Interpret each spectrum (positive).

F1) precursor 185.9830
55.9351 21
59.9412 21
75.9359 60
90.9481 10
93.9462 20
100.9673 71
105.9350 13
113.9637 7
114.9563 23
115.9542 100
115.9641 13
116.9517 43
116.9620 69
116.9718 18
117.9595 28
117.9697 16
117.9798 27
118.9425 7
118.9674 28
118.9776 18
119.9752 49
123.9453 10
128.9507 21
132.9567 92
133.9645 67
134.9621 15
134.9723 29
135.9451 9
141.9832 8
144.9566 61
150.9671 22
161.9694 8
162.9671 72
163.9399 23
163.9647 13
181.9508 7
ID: Reads as inorganic or metal-containing ion. Eluted at 0.2 min.

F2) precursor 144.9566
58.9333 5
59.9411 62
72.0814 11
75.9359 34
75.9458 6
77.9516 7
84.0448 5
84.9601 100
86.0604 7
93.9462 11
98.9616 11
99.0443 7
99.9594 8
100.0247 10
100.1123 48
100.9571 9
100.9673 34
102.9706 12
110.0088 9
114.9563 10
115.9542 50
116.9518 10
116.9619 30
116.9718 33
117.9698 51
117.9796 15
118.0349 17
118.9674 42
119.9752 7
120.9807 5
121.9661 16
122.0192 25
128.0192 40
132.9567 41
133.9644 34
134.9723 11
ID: Reads as inorganic or metal-containing ion. Eluted at 0.2 min.

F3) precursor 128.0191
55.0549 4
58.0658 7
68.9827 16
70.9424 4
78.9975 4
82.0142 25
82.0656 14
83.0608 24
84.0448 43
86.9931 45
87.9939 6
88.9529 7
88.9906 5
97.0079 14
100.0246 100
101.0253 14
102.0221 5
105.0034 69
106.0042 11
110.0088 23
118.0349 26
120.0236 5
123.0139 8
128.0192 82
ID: Probably not a sample metabolite as such: magnesium adduct ion, MgC3H6NO3+. Eluted at 0.2 min.

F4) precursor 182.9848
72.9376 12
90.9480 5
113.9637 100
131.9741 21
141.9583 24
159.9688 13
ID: Reads as inorganic or metal-containing ion. Eluted at 0.2 min.

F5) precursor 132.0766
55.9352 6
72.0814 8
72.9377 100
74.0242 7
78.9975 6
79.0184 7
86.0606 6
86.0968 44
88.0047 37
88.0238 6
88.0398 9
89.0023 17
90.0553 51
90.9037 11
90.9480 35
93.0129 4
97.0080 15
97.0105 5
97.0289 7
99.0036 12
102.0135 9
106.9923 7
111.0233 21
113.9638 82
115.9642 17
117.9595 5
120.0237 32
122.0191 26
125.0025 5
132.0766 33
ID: Ion formula C4H10N3O2+; adduct and structure open. Much of the strong signal is not assigned to this ion. Eluted at 0.3 min.

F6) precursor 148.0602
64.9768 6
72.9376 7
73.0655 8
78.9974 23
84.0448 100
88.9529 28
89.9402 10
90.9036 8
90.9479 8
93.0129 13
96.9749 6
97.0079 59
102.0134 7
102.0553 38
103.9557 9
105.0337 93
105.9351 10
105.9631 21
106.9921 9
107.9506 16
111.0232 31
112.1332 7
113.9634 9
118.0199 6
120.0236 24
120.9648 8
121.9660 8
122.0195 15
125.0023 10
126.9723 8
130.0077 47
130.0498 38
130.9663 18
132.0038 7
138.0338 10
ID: [M+H]+ of C5H9NO4; best candidate, uncertain: glutamic acid, NC(CCC(=O)O)C(=O)O. Much of the strong signal is not assigned to this ion. Eluted at 0.3 min.

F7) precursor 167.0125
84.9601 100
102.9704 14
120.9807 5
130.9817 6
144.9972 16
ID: Reads as inorganic or metal-containing ion. Eluted at 0.3 min.

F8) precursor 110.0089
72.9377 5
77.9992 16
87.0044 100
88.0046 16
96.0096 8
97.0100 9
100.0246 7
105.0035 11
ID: Probably not a sample metabolite as such: magnesium adduct ion, MgC3H4NO2+. Eluted at 0.3 min.

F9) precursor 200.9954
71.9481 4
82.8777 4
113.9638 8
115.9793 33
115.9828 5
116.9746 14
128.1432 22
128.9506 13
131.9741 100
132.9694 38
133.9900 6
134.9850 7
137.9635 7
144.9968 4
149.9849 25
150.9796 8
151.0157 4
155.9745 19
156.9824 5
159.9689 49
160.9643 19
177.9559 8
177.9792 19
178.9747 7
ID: Reads as inorganic or metal-containing ion. Eluted at 0.3 min.

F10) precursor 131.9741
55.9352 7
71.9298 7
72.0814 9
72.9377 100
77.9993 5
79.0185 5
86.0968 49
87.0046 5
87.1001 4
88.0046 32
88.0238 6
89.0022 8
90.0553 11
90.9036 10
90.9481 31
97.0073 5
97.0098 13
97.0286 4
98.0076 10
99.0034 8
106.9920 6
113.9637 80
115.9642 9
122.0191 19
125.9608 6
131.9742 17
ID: Probably not a sample metabolite as such: iron adduct ion, FeC2H6NO2+. Eluted at 0.3 min.

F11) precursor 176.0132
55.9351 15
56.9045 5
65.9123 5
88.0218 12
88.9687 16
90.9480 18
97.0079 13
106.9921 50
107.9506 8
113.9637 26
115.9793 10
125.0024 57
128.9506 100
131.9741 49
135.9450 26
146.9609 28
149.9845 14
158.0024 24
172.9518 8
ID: Reads as inorganic or metal-containing ion. Eluted at 0.3 min.

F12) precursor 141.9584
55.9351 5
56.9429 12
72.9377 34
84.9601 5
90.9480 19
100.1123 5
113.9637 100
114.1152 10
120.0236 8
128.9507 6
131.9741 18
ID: Reads as inorganic or metal-containing ion. Eluted at 0.3 min.

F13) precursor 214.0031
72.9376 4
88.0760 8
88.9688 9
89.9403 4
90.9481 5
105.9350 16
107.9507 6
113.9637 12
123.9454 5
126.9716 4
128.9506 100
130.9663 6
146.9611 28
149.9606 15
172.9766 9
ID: Reads as inorganic or metal-containing ion. Eluted at 0.3 min.

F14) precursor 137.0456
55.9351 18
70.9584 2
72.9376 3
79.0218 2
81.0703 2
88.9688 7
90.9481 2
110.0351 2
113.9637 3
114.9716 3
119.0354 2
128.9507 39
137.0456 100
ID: Ion formula C5H5N4O+; adduct and structure open. This scan alone may not settle the call. Eluted at 0.3 min.

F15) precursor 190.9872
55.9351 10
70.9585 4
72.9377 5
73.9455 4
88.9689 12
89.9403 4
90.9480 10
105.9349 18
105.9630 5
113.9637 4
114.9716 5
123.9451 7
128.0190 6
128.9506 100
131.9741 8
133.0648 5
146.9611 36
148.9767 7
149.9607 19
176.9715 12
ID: Reads as inorganic or metal-containing ion. Eluted at 0.3 min.

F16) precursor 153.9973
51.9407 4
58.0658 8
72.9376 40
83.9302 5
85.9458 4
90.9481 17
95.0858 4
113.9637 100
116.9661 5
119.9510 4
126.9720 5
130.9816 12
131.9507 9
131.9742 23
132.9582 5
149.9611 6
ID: Reads as inorganic or metal-containing ion. Eluted at 0.3 min.

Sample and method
Instrument: Q Exactive
Study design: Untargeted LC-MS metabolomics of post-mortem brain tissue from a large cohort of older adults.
Run type: blank
Study: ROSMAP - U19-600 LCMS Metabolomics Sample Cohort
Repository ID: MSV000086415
